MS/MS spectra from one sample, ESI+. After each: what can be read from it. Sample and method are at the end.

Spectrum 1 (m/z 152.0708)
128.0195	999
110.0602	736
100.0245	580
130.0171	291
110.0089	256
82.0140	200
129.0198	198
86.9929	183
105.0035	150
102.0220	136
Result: Composition C8H10NO2+; not identified further. Some main peaks are unassigned, so the spectrum may be mixed. Retention 1.6 min.

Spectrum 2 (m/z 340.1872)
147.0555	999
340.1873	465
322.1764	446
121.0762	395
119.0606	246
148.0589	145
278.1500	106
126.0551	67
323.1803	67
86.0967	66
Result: C16H26N3O5+; most likely C16H25N3O5 as [M+H]+. No structure assigned. Likely class: Carboxylic acids and derivatives. This scan alone may not settle the call. Retention 1.7 min.
Assigned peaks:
  340.1873 C16H26N3O5+ (precursor)
  322.1764 C16H24N3O4+ (loss of H2O)
  278.1500 C14H20N3O3+ (loss of C2H6O2)
  147.0555 C8H7N2O+
  126.0551 C6H8NO2+
  121.0762 C7H9N2+
  119.0606 C7H7N2+
  86.0967 C5H12N+

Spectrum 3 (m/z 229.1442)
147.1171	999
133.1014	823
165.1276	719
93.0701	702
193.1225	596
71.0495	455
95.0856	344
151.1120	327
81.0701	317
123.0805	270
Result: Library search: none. No confident formula. Precursor loses 2 H2O to 193.1225, CH2O2 + H2O to 165.1276. By mass alone: 165.1276 C11H17O+, 151.1120 C10H15O+, 123.0805 C8H11O+, 95.0856 C7H11+, 93.0701 C7H9+, 81.0701 C6H9+, 71.0495 C4H7O+. Retention 1.7 min.

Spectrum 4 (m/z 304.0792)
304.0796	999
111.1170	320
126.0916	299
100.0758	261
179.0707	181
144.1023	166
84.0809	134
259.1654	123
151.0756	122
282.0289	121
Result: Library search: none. Formula candidates: C11H18N3O3S2+ (78% of fragment height). By mass alone: 144.1023 C7H14NO2+, 126.0916 C7H12NO+, 100.0758 C5H10NO+, 84.0809 C5H10N+. Commonly read as 84.0809 (lysine or pipecolate immonium), though other structures fit. Retention 1.8 min.

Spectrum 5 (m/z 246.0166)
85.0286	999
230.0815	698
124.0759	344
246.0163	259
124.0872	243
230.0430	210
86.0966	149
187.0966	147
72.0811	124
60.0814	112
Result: Composition C10H9KNO4+; not identified further. This ion alone may not settle the call. Retention 1.8 min.

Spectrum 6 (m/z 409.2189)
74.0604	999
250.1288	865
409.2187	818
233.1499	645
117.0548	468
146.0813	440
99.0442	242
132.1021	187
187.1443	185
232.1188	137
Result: Best ion formula, uncertain: C17H33N2O9+. Retention 1.8 min.
Assigned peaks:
  409.2187 C17H33N2O9+ (precursor)
  250.1288 C10H20NO6+
  233.1499 C10H21N2O4+
  232.1188 C10H18NO5+
  187.1443 C9H19N2O2+
  146.0813 C6H12NO3+
  132.1021 C6H14NO2+
  117.0548 C5H9O3+
  99.0442 C5H7O2+
  74.0604 C3H8NO+

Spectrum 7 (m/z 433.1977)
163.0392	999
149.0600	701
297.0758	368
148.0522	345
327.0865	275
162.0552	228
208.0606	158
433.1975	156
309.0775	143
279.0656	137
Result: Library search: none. Formula candidates: C22H29N2O7+ (74% of fragment height). If right, neutral C22H28N2O7, [M+H]+. Assuming C22H29N2O7+: assigned ions: 208.0606 C10H10NO4+, 163.0392 C9H7O3+, 162.0552 C9H8NO2+, 149.0600 C9H9O2+. Retention 1.9 min.

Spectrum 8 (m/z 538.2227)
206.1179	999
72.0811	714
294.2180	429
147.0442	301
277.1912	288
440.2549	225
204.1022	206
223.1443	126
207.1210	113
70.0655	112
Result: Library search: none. Formula candidates: C25H36N3O8S+ (85% of fragment height). By mass alone: 72.0811 C4H10N+, 70.0655 C4H8N+. Retention 1.9 min.

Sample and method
Organism or sample type: Mus musculus
Mass spectrometer: Q Exactive
Method: C18 positive mode DDA Q Exactive
Material: feces
Study: Maternal Infant Mouse Antibiotics
Accession: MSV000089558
